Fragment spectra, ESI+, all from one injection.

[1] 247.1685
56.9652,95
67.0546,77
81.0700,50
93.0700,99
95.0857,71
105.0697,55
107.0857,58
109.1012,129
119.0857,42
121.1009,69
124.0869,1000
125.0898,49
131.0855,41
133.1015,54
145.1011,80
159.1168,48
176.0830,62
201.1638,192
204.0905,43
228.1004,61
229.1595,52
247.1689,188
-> Ion formula C16H23O2+; adduct and structure open. Retention time: 256 s.

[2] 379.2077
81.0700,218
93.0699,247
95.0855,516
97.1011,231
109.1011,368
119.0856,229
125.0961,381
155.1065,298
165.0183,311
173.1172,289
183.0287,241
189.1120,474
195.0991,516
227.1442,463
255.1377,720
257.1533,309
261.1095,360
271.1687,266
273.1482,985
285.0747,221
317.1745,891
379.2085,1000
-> Ion formula probably C21H31O6+. This scan alone may not settle the call. Confidence 0.59. Retention time: 253 s.
Peak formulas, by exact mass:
81.0700 C6H9+
93.0699 C7H9+
95.0855 C7H11+
97.1011 C7H13+
109.1011 C8H13+
119.0856 C9H11+
125.0961 C8H13O+
155.1065 C9H15O2+
165.0183 C8H5O4+
173.1172 C9H17O3+
183.0287 C8H7O5+
189.1120 C9H17O4+
227.1442 C16H19O+
257.1533 C17H21O2+
271.1687 C18H23O2+
273.1482 C17H21O3+
317.1745 C19H25O4+ (C2H6O2 lost)
379.2085 C21H31O6+ (precursor)

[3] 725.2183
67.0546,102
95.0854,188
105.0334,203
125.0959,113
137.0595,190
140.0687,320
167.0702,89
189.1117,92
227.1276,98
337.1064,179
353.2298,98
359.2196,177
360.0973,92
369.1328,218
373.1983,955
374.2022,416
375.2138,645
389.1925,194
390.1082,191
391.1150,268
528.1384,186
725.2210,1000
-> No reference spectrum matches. No confident formula. Fragments with one fitting formula: 95.0854 C7H11+, 67.0546 C5H7+. Retention time: 257 s.

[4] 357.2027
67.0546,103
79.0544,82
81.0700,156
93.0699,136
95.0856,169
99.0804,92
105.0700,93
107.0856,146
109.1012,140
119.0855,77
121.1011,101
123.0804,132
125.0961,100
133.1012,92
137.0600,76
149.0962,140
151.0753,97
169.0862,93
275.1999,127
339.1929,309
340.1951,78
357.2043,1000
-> Ion formula probably C20H30NaO4+. Confidence 0.86. Retention time: 253 s.
Peak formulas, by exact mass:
67.0546 C5H7+
79.0544 C6H7+
81.0700 C6H9+
93.0699 C7H9+
95.0856 C7H11+
99.0804 C6H11O+
105.0700 C8H9+
107.0856 C8H11+
109.1012 C8H13+
119.0855 C9H11+
121.1011 C9H13+
123.0804 C8H11O+
125.0961 C8H13O+
133.1012 C10H13+
137.0600 C8H9O2+
149.0962 C10H13O+
151.0753 C9H11O2+
169.0862 C9H13O3+
339.1929 C20H28NaO3+ (H2O lost)
357.2043 C20H30NaO4+ (precursor)

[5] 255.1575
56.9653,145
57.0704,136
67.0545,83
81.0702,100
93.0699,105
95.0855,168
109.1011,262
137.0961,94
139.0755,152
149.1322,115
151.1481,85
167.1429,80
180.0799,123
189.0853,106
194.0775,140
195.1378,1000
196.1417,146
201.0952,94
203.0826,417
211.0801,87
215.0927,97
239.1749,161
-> Likely formula C14H22O4 ([M+H]+, ion C14H23O4+). This scan alone may not settle the call. Confidence 0.83. Retention time: 251 s.
Peak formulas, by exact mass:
57.0704 C4H9+
67.0545 C5H7+
81.0702 C6H9+
93.0699 C7H9+
95.0855 C7H11+
109.1011 C8H13+
137.0961 C9H13O+
139.0755 C8H11O2+
149.1322 C11H17+
151.1481 C11H19+
167.1429 C11H19O+ (C3H4O3 lost)
195.1378 C12H19O2+ (C2H4O2 lost)

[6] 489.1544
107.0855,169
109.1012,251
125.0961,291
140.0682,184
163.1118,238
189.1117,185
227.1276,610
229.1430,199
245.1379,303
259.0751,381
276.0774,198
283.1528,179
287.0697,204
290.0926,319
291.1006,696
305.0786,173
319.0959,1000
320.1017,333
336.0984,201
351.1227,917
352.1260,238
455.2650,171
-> Likely formula C28H24O8 ([M+H]+, ion C28H25O8+). Confidence 0.78. Retention time: 257 s.
Peak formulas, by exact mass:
107.0855 C8H11+
109.1012 C8H13+
125.0961 C8H13O+
163.1118 C11H15O+
259.0751 C18H11O2+
276.0774 C18H12O3+•
287.0697 C19H11O3+
290.0926 C19H14O3+•
291.1006 C19H15O3+
319.0959 C20H15O4+
336.0984 C20H16O5+•
351.1227 C21H19O5+

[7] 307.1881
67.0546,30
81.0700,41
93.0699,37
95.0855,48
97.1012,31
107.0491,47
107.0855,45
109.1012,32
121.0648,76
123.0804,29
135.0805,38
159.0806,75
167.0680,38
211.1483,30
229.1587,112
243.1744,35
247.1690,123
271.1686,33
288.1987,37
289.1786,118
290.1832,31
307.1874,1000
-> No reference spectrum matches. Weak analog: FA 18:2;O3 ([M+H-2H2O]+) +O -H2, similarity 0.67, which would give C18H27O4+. Candidate ion formulas, none certain: C18H27O4+ (score 0.78, explains 87%); C16H28NaO4+ (score 0.19, explains 91%). If C18H27O4+: main product ions: 289.1786 C18H25O3+, 271.1686 C18H23O2+, 247.1690 C16H23O2+, 243.1744 C17H23O+, 229.1587 C16H21O+, 211.1483 C16H19+, 159.0806 C11H11O+, 135.0805 C9H11O+, 123.0804 C8H11O+, 121.0648 C8H9O+, 109.1012 C8H13+, 107.0855 C8H11+, 107.0491 C7H7O+, 97.1012 C7H13+, 95.0855 C7H11+, 93.0699 C7H9+, 81.0700 C6H9+, 67.0546 C5H7+. Neutral losses: H2O to 289.1786, 2 H2O to 271.1686, C2H4O2 to 247.1690. Retention time: 251 s.

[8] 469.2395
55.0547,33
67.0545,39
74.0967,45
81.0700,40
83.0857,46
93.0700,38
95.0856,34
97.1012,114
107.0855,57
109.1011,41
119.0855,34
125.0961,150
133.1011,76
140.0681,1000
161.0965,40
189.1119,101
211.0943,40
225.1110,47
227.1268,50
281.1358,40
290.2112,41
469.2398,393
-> Ion formula probably C22H38NaO9+. This ion alone may not settle the call. Much of the strong signal is not assigned to this ion. Retention time: 248 s.

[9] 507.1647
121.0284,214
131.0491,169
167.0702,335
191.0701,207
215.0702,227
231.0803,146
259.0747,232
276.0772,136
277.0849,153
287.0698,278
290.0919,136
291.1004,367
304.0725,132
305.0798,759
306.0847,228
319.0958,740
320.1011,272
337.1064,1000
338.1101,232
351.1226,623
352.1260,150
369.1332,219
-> Likely formula C28H26O9 ([M+H]+, ion C28H27O9+). Confidence 0.87. Retention time: 256 s.
Peak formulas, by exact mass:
121.0284 C7H5O2+
131.0491 C9H7O+
167.0702 C9H11O3+
191.0701 C11H11O3+
215.0702 C13H11O3+
231.0803 C17H11O+
259.0747 C18H11O2+
276.0772 C18H12O3+•
277.0849 C18H13O3+
287.0698 C19H11O3+
290.0919 C19H14O3+•
291.1004 C19H15O3+
304.0725 C19H12O4+•
305.0798 C19H13O4+
319.0958 C20H15O4+
337.1064 C20H17O5+
351.1226 C21H19O5+
369.1332 C21H21O6+
Possible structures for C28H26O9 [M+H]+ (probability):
0.21 COc1cc(C2Oc3c(OC)cc(C=CC=O)cc3C2COC(=O)c2ccc(O)cc2)cc(OC)c1O (in silico)
0.79 none of these

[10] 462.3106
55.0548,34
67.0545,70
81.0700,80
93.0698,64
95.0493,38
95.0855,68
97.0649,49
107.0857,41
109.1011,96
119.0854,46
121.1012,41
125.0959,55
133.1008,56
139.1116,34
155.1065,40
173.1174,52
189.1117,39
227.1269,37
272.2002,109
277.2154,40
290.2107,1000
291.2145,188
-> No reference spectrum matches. No confident formula. Fragments with one fitting formula: 133.1008 C10H13+, 109.1011 C8H13+, 95.0855 C7H11+, 93.0698 C7H9+, 81.0700 C6H9+, 67.0545 C5H7+. Retention time: 257 s.

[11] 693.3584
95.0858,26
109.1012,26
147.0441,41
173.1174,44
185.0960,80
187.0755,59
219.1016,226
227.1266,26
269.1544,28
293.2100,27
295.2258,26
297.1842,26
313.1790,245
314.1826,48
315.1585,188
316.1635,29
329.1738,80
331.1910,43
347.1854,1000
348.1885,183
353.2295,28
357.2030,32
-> Ion formula probably C40H53O10+. Confidence 0.73. Retention time: 252 s.
Peak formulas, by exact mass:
147.0441 C9H7O2+
173.1174 C9H17O3+
185.0960 C13H13O+
187.0755 C12H11O2+
219.1016 C13H15O3+
313.1790 C20H25O3+
315.1585 C19H23O4+
329.1738 C20H25O4+
331.1910 C20H27O4+
347.1854 C20H27O5+

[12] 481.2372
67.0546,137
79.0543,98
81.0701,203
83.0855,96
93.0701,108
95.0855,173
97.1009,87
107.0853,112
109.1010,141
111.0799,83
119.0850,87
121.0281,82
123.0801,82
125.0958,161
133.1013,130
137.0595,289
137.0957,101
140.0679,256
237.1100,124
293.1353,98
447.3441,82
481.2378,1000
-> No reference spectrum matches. No confident formula. Fragments with one fitting formula: 133.1013 C10H13+, 119.0850 C9H11+, 109.1010 C8H13+, 107.0853 C8H11+, 97.1009 C7H13+, 95.0855 C7H11+, 93.0701 C7H9+, 83.0855 C6H11+, 81.0701 C6H9+, 79.0543 C6H7+, 67.0546 C5H7+. Retention time: 255 s.

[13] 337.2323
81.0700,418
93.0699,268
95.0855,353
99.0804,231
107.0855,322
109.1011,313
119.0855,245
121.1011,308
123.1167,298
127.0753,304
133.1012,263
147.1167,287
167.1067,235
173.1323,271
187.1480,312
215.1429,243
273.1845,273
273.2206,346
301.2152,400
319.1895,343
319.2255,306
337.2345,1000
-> Likely formula C18H34O4 ([M+Na]+, ion C18H34NaO4+). This scan alone may not settle the call. Confidence 0.84. Retention time: 256 s.
Peak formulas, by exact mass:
81.0700 C6H9+
93.0699 C7H9+
95.0855 C7H11+
99.0804 C6H11O+
107.0855 C8H11+
109.1011 C8H13+
119.0855 C9H11+
121.1011 C9H13+
123.1167 C9H15+
127.0753 C7H11O2+
133.1012 C10H13+
147.1167 C11H15+
167.1067 C10H15O2+
173.1323 C13H17+
273.2206 C17H30NaO+ (CH2O2 + H2O lost)
319.2255 C18H32NaO3+ (H2O lost)
337.2345 C18H34NaO4+ (precursor)

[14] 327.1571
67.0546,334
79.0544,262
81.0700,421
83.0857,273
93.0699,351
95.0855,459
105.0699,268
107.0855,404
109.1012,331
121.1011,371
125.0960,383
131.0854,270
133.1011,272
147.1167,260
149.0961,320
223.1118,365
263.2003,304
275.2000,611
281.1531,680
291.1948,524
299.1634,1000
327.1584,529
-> Ion formula probably C20H23O4+. Confidence 0.77. Retention time: 250 s.
Peak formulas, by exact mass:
67.0546 C5H7+
79.0544 C6H7+
81.0700 C6H9+
83.0857 C6H11+
93.0699 C7H9+
95.0855 C7H11+
105.0699 C8H9+
107.0855 C8H11+
109.1012 C8H13+
121.1011 C9H13+
125.0960 C8H13O+
131.0854 C10H11+
133.1011 C10H13+
147.1167 C11H15+
149.0961 C10H13O+
223.1118 C16H15O+
281.1531 C19H21O2+ (CH2O2 lost)
299.1634 C19H23O3+ (CO lost)
327.1584 C20H23O4+ (precursor)

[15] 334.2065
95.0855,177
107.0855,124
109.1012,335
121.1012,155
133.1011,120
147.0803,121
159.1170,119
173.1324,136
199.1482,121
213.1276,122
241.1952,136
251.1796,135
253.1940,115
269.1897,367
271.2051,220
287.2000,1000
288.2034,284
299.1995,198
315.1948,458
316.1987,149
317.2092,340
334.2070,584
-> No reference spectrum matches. No confident formula. Fragments with one fitting formula: 173.1324 C13H17+, 159.1170 C12H15+, 133.1011 C10H13+, 121.1012 C9H13+, 109.1012 C8H13+, 107.0855 C8H11+, 95.0855 C7H11+. Retention time: 252 s.

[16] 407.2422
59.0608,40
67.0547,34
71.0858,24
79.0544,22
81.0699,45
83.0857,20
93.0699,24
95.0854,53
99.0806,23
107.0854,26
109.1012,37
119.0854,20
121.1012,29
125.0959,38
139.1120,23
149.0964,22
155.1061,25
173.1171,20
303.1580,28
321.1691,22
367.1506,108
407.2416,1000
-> Ion formula probably C21H36NaO6+. This scan alone may not settle the call. Confidence 0.71. Retention time: 254 s.
Peak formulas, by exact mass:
67.0547 C5H7+
71.0858 C5H11+
79.0544 C6H7+
81.0699 C6H9+
83.0857 C6H11+
93.0699 C7H9+
95.0854 C7H11+
99.0806 C6H11O+
107.0854 C8H11+
109.1012 C8H13+
119.0854 C9H11+
121.1012 C9H13+
125.0959 C8H13O+
139.1120 C9H15O+
149.0964 C10H13O+
155.1061 C9H15O2+
173.1171 C9H17O3+
407.2416 C21H36NaO6+ (precursor)

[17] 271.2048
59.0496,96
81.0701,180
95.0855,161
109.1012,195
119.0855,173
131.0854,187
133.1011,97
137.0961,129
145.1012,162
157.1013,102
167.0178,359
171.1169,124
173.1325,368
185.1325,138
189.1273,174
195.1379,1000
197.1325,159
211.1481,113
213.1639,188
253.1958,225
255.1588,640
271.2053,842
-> Ion formula probably C19H27O+. Confidence 0.79. Retention time: 250 s.
Peak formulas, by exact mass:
59.0496 C3H7O+
81.0701 C6H9+
95.0855 C7H11+
109.1012 C8H13+
119.0855 C9H11+
131.0854 C10H11+
133.1011 C10H13+
137.0961 C9H13O+
145.1012 C11H13+
157.1013 C12H13+
171.1169 C13H15+
173.1325 C13H17+ (C6H10O lost)
185.1325 C14H17+ (C5H10O lost)
189.1273 C13H17O+ (C6H10 lost)
197.1325 C15H17+ (C4H10O lost)
211.1481 C16H19+ (C3H8O lost)
213.1639 C16H21+ (C3H6O lost)
253.1958 C19H25+ (H2O lost)
271.2053 C19H27O+ (precursor)

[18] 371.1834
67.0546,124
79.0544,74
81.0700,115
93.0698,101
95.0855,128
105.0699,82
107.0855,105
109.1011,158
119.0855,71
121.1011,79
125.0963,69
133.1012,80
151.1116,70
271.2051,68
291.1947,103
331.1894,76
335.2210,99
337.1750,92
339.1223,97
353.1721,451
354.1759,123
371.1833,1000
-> Likely formula C20H28O5 ([M+Na]+, ion C20H28NaO5+). This scan alone may not settle the call. Confidence 0.87. Retention time: 250 s.
Peak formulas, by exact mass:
67.0546 C5H7+
79.0544 C6H7+
81.0700 C6H9+
93.0698 C7H9+
95.0855 C7H11+
105.0699 C8H9+
107.0855 C8H11+
109.1011 C8H13+
119.0855 C9H11+
121.1011 C9H13+
125.0963 C8H13O+
133.1012 C10H13+
151.1116 C10H15O+
353.1721 C20H26NaO4+ (H2O lost)
371.1833 C20H28NaO5+ (precursor)

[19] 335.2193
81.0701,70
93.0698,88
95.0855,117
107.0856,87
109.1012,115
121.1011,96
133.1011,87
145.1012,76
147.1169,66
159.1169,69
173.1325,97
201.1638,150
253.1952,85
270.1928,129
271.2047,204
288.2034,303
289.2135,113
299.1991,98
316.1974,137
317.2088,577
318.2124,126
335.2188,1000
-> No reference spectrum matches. No confident formula. Neutral losses: H2O to 317.2088, 2 H2O to 299.1991, CH2O2 to 289.2135, CH2O2 + H2O to 271.2047. Fragments with one fitting formula: 133.1011 C10H13+, 121.1011 C9H13+, 109.1012 C8H13+, 107.0856 C8H11+, 95.0855 C7H11+, 93.0698 C7H9+, 81.0701 C6H9+. Retention time: 251 s.

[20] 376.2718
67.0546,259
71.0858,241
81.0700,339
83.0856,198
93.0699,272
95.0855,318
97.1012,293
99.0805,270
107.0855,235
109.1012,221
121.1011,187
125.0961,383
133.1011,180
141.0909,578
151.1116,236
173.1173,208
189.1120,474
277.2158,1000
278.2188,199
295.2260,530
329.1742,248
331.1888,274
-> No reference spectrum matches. No confident formula. Fragments with one fitting formula: 133.1011 C10H13+, 121.1011 C9H13+, 109.1012 C8H13+, 107.0855 C8H11+, 97.1012 C7H13+, 95.0855 C7H11+, 93.0699 C7H9+, 83.0856 C6H11+, 81.0700 C6H9+, 71.0858 C5H11+, 67.0546 C5H7+. Retention time: 253 s.

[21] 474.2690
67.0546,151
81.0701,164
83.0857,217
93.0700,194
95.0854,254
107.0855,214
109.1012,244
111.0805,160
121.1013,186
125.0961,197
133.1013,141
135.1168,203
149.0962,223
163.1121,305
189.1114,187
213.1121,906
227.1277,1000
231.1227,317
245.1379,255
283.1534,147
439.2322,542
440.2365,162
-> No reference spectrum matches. Candidate ion formulas, none certain: C23H40NO9+ (score 0.49, explains 96%). Neutral losses: H2O + NH3 to 439.2322. Fragments with one fitting formula: 135.1168 C10H15+, 133.1013 C10H13+, 121.1013 C9H13+, 109.1012 C8H13+, 107.0855 C8H11+, 95.0854 C7H11+, 93.0700 C7H9+, 83.0857 C6H11+, 81.0701 C6H9+, 67.0546 C5H7+. Retention time: 249 s.

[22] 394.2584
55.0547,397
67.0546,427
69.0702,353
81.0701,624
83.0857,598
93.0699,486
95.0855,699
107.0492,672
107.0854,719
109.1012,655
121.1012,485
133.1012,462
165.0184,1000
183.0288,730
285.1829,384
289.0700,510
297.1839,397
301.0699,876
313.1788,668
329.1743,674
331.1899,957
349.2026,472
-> Ion formula probably C22H36NO5+. Confidence 0.83. Retention time: 249 s.
Peak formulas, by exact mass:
55.0547 C4H7+
67.0546 C5H7+
69.0702 C5H9+
81.0701 C6H9+
83.0857 C6H11+
93.0699 C7H9+
95.0855 C7H11+
107.0492 C7H7O+
107.0854 C8H11+
109.1012 C8H13+
121.1012 C9H13+
133.1012 C10H13+
165.0184 C8H5O4+
183.0288 C8H7O5+
285.1829 C19H25O2+
297.1839 C20H25O2+ (C2H11NO3 lost)
313.1788 C20H25O3+ (C2H11NO2 lost)
331.1899 C20H27O4+ (C2H9NO lost)
349.2026 C20H29O5+ (C2H7N lost)

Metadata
Organism or sample type: Mus musculus
Instrument: Q Exactive
Study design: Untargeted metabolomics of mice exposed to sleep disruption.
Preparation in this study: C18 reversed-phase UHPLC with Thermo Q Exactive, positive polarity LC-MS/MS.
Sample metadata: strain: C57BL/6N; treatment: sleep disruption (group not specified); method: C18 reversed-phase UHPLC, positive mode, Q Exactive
Project: ONR MouseStudy
Keywords: Sleep disruption
Accession: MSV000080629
